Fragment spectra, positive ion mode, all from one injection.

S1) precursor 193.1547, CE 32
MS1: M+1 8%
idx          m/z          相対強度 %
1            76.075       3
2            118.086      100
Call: Ion formula C8H21N2O3+; adduct and structure open. Observed at 40 s.
Peak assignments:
- m/z 118.086 C5H12NO2+

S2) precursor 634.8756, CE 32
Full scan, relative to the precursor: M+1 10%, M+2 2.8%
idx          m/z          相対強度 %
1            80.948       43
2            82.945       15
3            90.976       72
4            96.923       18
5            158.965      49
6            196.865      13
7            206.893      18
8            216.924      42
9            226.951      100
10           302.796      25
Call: Reads as inorganic or metal-containing ion. Observed at 36 s.

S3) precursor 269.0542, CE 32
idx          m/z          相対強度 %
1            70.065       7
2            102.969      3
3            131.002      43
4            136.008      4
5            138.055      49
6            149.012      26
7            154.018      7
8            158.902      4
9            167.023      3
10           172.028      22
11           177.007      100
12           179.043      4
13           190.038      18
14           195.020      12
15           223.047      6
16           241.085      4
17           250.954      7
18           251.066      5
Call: Small ions: 138.055 C7H8NO2+, 70.065 C4H8N+. The spectrum may be mixed. Observed at 43 s.

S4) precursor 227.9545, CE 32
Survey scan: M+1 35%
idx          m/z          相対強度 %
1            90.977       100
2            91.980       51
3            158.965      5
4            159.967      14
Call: Reads as inorganic or metal-containing ion. Observed at 36 s.

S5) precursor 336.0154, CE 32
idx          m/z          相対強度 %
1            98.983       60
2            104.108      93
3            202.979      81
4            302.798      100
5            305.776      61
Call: Reads as inorganic or metal-containing ion. Observed at 38 s.

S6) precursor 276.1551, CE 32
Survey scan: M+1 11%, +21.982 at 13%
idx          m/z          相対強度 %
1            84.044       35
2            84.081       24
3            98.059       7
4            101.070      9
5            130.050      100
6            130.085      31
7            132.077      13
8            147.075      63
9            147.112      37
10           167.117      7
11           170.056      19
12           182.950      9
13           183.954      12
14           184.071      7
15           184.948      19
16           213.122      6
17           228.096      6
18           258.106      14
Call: C11H22N3O5+; most likely C11H21N3O5 as [M+H]+. No structure assigned. Observed at 43 s.

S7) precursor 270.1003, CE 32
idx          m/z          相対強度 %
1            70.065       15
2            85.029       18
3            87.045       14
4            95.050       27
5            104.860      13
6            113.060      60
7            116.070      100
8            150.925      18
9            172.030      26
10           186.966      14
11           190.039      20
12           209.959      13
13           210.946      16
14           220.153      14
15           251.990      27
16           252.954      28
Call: Small ions: 116.070 C5H10NO2+, 113.060 C6H9O2+, 87.045 C4H7O2+, 85.029 C4H5O2+, 70.065 C4H8N+. The spectrum may be mixed. Observed at 44 s.

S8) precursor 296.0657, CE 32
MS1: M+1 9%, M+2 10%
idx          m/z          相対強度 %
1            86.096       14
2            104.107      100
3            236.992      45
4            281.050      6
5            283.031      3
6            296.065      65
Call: [M+K]+ of C8H20NO6P, probably Glycero-3-phosphocholine, C[N+](C)(C)CCOP(=O)([O-])OCC(O)CO. Class: Glycerophospholipids. Observed at 39 s.
Chance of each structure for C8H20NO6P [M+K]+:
- Glycero-3-phosphocholine, C[N+](C)(C)CCOP(=O)([O-])OCC(O)CO, p=87%
- not listed, p=13%
Peak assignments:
- m/z 86.096 C5H12N+
- m/z 104.107 C5H14NO+ choline
- m/z 236.992 C5H11KO6P+ (piece *CCOP(=O)([O-])OCC(O)CO)
- m/z 296.065 C8H20KNO6P+ (precursor)

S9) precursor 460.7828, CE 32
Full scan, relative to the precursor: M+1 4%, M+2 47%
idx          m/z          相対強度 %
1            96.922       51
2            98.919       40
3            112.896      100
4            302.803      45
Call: Reads as inorganic or metal-containing ion. Observed at 37 s.

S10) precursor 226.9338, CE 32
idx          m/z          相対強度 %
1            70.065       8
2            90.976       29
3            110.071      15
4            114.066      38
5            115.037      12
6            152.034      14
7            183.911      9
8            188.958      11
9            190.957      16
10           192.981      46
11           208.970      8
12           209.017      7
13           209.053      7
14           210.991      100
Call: Unassigned. The spectrum may be mixed. Observed at 44 s.

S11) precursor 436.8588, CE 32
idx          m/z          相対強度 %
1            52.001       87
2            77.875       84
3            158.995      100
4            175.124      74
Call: Reads as inorganic or metal-containing ion. This scan alone may not settle the call. Observed at 38 s.

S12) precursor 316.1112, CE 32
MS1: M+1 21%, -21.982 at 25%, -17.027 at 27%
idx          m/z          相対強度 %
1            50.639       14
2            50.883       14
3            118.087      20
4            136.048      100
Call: Ion formula C10H19N3NaO7+; adduct and structure open. Another ion of the same compound would help confirm this. Observed at 41 s.
Peak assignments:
- m/z 118.087 C5H12NO2+
- m/z 136.048 C4H7N3NaO+

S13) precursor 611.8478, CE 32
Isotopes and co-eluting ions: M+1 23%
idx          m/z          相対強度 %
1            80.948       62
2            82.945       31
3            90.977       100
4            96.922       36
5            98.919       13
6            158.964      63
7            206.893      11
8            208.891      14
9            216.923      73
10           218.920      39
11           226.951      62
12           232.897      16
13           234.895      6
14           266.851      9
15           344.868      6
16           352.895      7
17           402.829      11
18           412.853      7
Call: Reads as inorganic or metal-containing ion. Observed at 36 s.

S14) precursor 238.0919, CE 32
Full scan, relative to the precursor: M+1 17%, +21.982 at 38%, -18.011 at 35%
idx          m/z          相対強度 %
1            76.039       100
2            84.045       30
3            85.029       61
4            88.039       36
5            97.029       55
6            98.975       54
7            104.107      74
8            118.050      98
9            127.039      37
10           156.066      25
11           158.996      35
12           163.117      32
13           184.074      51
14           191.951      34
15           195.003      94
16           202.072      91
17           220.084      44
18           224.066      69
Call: Neutral losses: C6H10O5 to 76.039. Small ions: 118.050 C4H8NO3+, 104.107 C5H14NO+, 97.029 C5H5O2+, 88.039 C3H6NO2+, 85.029 C4H5O2+, 84.045 C4H6NO+, 76.039 C2H6NO2+. Possible markers: 104.107 (choline), 84.045 (glutamate or glutamine fragment). Observed at 39 s.

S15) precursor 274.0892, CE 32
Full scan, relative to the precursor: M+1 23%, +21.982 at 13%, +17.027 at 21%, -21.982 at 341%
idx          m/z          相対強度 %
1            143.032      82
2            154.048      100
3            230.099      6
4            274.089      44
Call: [M+Na]+ of C9H17NO7, probably CC(NC(C=O)C(O)C(O)C(O)CO)C(=O)O. Observed at 41 s.
Chance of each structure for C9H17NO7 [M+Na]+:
- CC(NC(C=O)C(O)C(O)C(O)CO)C(=O)O, p=81%
- CC(NC1C(O)OC(CO)C(O)C1O)C(=O)O (in silico), p=3%
- not listed, p=16%
Peak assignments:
- m/z 143.032 C4H8NaO4+
- m/z 154.048 C5H9NNaO3+
- m/z 230.099 C8H17NNaO5+
- m/z 274.089 C9H17NNaO7+ (precursor)

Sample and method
Organism or sample type: Homo sapiens
Instrument: Thermo Q Exactive HF-X Orbitrap
Sample: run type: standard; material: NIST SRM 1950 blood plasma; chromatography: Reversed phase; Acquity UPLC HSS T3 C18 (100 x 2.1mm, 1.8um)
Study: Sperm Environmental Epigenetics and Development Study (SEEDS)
